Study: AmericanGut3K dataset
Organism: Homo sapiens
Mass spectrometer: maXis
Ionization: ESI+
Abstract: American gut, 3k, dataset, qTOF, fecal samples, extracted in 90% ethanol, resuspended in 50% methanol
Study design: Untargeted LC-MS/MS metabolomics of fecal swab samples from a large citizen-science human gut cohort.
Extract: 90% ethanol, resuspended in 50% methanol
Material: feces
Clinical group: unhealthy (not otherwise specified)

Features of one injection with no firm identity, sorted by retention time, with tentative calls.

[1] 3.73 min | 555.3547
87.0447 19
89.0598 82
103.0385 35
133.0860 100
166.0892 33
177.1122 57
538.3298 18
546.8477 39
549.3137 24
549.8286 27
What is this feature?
Tentative composition C30H51O9+. This scan alone may not settle the call.
Assigned peaks: 87.0447 C4H7O2+ | 89.0598 C4H9O2+ | 103.0385 C4H7O3+ | 133.0860 C6H13O3+ | 177.1122 C8H17O4+

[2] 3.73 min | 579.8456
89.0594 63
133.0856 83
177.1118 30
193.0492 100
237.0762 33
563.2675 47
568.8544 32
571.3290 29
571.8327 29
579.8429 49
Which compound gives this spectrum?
Fragments with one fitting formula: 89.0594 C4H9O2+. Often a marker: 89.0594 (polyethylene glycol unit); isomers are possible.

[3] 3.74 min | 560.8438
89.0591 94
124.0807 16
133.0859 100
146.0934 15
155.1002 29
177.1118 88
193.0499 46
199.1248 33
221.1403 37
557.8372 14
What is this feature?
Fragments with one fitting formula: 133.0859 C6H13O3+, 89.0591 C4H9O2+. Often a marker: 133.0859 (polyethylene glycol unit), 89.0591 (polyethylene glycol unit); isomers are possible.

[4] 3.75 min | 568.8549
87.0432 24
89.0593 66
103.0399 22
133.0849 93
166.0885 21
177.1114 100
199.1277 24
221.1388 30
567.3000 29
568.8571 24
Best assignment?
Fragments with one fitting formula: 89.0593 C4H9O2+, 87.0432 C4H7O2+. Often a marker: 89.0593 (polyethylene glycol unit); isomers are possible.

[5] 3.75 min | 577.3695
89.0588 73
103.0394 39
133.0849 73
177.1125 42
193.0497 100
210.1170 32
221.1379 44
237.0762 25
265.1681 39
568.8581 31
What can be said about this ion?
Fragments with one fitting formula: 103.0394 C4H7O3+, 89.0588 C4H9O2+. Often a marker: 89.0588 (polyethylene glycol unit); isomers are possible.

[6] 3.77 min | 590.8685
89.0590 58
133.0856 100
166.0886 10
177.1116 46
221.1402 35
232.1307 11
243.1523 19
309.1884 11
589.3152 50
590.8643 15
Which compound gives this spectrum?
Fragments with one fitting formula: 89.0590 C4H9O2+. Often a marker: 89.0590 (polyethylene glycol unit); isomers are possible.

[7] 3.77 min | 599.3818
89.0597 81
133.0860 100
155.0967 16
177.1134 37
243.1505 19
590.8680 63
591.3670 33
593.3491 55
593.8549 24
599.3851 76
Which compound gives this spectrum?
Fragments with one fitting formula: 133.0860 C6H13O3+, 89.0597 C4H9O2+. Often a marker: 133.0860 (polyethylene glycol unit), 89.0597 (polyethylene glycol unit); isomers are possible.

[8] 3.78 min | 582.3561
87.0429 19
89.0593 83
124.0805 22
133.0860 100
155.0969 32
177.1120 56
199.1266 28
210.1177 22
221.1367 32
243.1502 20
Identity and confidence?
Fragments with one fitting formula: 133.0860 C6H13O3+, 89.0593 C4H9O2+, 87.0429 C4H7O2+. Often a marker: 133.0860 (polyethylene glycol unit), 89.0593 (polyethylene glycol unit); isomers are possible.

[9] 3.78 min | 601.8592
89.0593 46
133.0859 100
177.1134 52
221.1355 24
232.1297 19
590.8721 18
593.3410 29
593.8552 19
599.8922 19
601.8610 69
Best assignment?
Fragments with one fitting formula: 133.0859 C6H13O3+, 89.0593 C4H9O2+. Often a marker: 133.0859 (polyethylene glycol unit), 89.0593 (polyethylene glycol unit); isomers are possible.

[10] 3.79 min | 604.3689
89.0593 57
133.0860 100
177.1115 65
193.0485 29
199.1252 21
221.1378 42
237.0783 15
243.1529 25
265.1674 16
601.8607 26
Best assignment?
Tentative composition C30H54NO11+. This scan alone may not settle the call.
Assigned peaks: 89.0593 C4H9O2+ | 133.0860 C6H13O3+ | 177.1115 C8H17O4+ | 193.0485 C10H9O4+ | 221.1378 C10H21O5+ | 237.0783 C15H11NO2+• | 265.1674 C15H23NO3+•

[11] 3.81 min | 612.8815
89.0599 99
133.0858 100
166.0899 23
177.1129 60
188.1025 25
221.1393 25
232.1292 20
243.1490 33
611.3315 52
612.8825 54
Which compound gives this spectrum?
Fragments with one fitting formula: 89.0599 C4H9O2+. Often a marker: 89.0599 (polyethylene glycol unit); isomers are possible.

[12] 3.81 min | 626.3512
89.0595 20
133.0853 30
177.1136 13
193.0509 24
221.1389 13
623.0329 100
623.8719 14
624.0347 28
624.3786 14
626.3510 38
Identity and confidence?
Tentative composition C30H53NNaO11+. Another ion of the same compound would help confirm this.

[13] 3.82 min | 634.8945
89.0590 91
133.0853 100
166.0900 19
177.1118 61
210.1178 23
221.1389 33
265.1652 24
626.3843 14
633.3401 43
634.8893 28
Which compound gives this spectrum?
Fragments with one fitting formula: 89.0590 C4H9O2+. Often a marker: 89.0590 (polyethylene glycol unit); isomers are possible.

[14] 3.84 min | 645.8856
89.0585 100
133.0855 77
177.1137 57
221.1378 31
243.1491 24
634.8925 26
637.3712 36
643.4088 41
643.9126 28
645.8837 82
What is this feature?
Fragments with one fitting formula: 89.0585 C4H9O2+. Often a marker: 89.0585 (polyethylene glycol unit); isomers are possible.

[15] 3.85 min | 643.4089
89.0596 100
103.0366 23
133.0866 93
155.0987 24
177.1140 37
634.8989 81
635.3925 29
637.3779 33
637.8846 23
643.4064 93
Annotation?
Fragments with one fitting formula: 133.0866 C6H13O3+, 89.0596 C4H9O2+. Often a marker: 133.0866 (polyethylene glycol unit), 89.0596 (polyethylene glycol unit); isomers are possible.

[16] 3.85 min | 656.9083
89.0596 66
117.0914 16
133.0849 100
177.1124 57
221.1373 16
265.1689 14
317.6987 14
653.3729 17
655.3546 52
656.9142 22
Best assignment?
Fragments with one fitting formula: 117.0914 C6H13O2+, 89.0596 C4H9O2+. Often a marker: 89.0596 (polyethylene glycol unit); isomers are possible.

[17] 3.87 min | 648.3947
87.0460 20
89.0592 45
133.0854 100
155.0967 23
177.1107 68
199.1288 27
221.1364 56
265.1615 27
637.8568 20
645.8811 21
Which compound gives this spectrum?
Tentative composition C32H58NO12+. This scan alone may not settle the call.

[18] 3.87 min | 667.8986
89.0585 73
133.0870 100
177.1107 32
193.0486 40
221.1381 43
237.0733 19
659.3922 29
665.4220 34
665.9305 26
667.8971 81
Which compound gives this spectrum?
Fragments with one fitting formula: 89.0585 C4H9O2+. Often a marker: 89.0585 (polyethylene glycol unit); isomers are possible.

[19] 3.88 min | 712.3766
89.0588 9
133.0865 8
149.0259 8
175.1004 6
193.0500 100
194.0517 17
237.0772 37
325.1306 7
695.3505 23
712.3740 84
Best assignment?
Tentative composition C32H58NO16+.
Assigned peaks: 89.0588 C4H9O2+ | 133.0865 C6H13O3+ | 193.0500 C10H9O4+ | 237.0772 C15H11NO2+• | 695.3505 C32H55O16+ (loss of NH3) | 712.3740 C32H58NO16+ precursor

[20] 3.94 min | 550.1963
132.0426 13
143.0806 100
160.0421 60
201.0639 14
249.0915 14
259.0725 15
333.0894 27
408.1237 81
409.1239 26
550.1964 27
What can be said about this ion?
[M+H]+ of C24H31N5O8S; a weak lead is CCN1CCN(C(=O)NC(C(=O)NC(C(=O)OC)C2NC(C(=O)O)C(C)(C)S2)c2ccccc2)C(=O)C1=O or something close to it.
Structure candidates for C24H31N5O8S [M+H]+, most likely first: CCN1CCN(C(=O)NC(C(=O)NC(C(=O)OC)C2NC(C(=O)O)C(C)(C)S2)c2ccccc2)C(=O)C1=O (58%) | something else (42%)
Assigned peaks: 132.0426 C6H4N4+• | 143.0806 C6H11N2O2+ | 160.0421 C6H10NO2S+ | 249.0915 C17H13O2+ | 333.0894 C16H17N2O4S+ | 550.1964 C24H32N5O8S+ precursor

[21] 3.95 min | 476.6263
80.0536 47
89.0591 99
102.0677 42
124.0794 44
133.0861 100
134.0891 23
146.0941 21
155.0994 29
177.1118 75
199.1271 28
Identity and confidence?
Fragments with one fitting formula: 133.0861 C6H13O3+, 89.0591 C4H9O2+. Often a marker: 133.0861 (polyethylene glycol unit), 89.0591 (polyethylene glycol unit); isomers are possible.

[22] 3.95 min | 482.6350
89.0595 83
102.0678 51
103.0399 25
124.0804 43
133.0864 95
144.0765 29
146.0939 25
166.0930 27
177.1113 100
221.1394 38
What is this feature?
Fragments with one fitting formula: 133.0864 C6H13O3+, 89.0595 C4H9O2+. Often a marker: 133.0864 (polyethylene glycol unit), 89.0595 (polyethylene glycol unit); isomers are possible.

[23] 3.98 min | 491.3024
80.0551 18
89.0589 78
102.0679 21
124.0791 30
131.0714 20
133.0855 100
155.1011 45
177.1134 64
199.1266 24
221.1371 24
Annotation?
Tentative composition C28H43O7+. This scan alone may not settle the call.

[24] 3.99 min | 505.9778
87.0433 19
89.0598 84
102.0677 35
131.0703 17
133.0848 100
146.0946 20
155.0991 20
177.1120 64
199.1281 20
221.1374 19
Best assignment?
Fragments with one fitting formula: 131.0703 C6H11O3+, 89.0598 C4H9O2+, 87.0433 C4H7O2+. Often a marker: 89.0598 (polyethylene glycol unit); isomers are possible.

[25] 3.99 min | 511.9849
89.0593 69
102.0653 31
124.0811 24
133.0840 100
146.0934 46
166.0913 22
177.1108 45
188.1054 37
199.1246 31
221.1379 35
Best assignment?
Fragments with one fitting formula: 102.0653 C3H8N3O+, 89.0593 C4H9O2+. Often a marker: 89.0593 (polyethylene glycol unit); isomers are possible.

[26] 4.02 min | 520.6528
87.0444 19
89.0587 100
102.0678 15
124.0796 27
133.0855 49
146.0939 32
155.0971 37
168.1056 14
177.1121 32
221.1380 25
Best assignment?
Fragments with one fitting formula: 89.0587 C4H9O2+, 87.0444 C4H7O2+. Often a marker: 89.0587 (polyethylene glycol unit); isomers are possible.

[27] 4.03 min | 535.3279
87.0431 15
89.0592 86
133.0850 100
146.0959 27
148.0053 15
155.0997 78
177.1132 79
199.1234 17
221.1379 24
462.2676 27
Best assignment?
Tentative composition C30H47O8+. This scan alone may not settle the call.

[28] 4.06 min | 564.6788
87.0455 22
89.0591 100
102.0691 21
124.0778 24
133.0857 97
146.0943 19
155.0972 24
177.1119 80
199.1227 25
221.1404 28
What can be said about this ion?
Fragments with one fitting formula: 89.0591 C4H9O2+. Often a marker: 89.0591 (polyethylene glycol unit); isomers are possible.

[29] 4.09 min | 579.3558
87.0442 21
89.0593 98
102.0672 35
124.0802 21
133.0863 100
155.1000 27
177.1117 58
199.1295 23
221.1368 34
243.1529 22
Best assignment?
Tentative composition C32H51O9+. This scan alone may not settle the call.
Assigned peaks: 87.0442 C4H7O2+

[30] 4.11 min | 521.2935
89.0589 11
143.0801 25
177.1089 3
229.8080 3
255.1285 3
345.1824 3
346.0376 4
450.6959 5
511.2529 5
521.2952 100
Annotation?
Fragments with one fitting formula: 89.0589 C4H9O2+. Often a marker: 89.0589 (polyethylene glycol unit); isomers are possible.

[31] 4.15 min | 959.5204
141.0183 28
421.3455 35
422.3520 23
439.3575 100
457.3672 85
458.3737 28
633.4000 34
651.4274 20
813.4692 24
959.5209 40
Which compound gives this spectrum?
[M+H]+ of C48H78O19; a weak lead is CC1OC(OC2C(OC3C(OC4CCC5(C)C(CCC6(C)C5CC=C5C7CC(C)(CO)CC(O)C7(C)CCC56C)C4(C)CO)OC(C(=O)O)C(O)C3O)OC(CO)C(O)C2O)C(O)C(O)C1O or something close to it.
Structure candidates for C48H78O19 [M+H]+, most likely first: CC1OC(OC2C(OC3C(OC4CCC5(C)C(CCC6(C)C5CC=C5C7CC(C)(CO)CC(O)C7(C)CCC56C)C4(C)CO)OC(C(=O)O)C(O)C3O)OC(CO)C(O)C2O)C(O)C(O)C1O (19%) | soyasaponin A3, CC1OC(OC2C(OC3C(OC4CCC5(C)C(CCC6(C)C5CC=C5C7CC(C)(C)C(O)C(O)C7(C)CCC56C)C4(C)CO)OC(C(=O)O)C(O)C3O)OC(CO)C(O)C2O)C(O)C(O)C1O (16%) | CC1OC(OC2C(OC3C(C(=O)O)OC(OC4CCC5(C)C(CCC6(C)C5CC=C5C7CC(C)(CO)CC(O)C7(C)CCC56C)C4(C)CO)C(O)C3O)OC(CO)C(O)C2O)C(O)C(O)C1O (6%) | CC1OC(OC2C(OC3C(OC4CCC5(C)C(CCC6(C)C5CC=C5C7CC(C)(CO)CCC7(CO)CC(O)C56C)C4(C)C)OC(C(=O)O)C(O)C3O)OC(CO)C(O)C2O)C(O)C(O)C1O (3%) | something else (56%)
Assigned peaks: 141.0183 C6H5O4+ | 421.3455 C30H45O+ | 422.3520 C30H46O+• | 439.3575 C30H47O2+ | 457.3672 C30H49O3+ | 458.3737 C30H50O3+• | 633.4000 C36H57O9+ | 651.4274 C33H63O12+ | 959.5209 C48H79O19+ precursor

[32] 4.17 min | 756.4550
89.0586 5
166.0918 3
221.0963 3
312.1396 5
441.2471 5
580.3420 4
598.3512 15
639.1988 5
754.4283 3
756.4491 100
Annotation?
Fragments with one fitting formula: 89.0586 C4H9O2+. Often a marker: 89.0586 (polyethylene glycol unit); isomers are possible.

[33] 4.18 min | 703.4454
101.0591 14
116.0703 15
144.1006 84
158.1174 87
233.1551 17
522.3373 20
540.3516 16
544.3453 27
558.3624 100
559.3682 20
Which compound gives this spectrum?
Fragments with one fitting formula: 116.0703 C5H10NO2+.

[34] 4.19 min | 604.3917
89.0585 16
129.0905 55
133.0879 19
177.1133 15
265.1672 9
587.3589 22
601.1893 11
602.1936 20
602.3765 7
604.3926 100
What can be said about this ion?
Fragments with one fitting formula: 89.0585 C4H9O2+. Often a marker: 89.0585 (polyethylene glycol unit); isomers are possible.
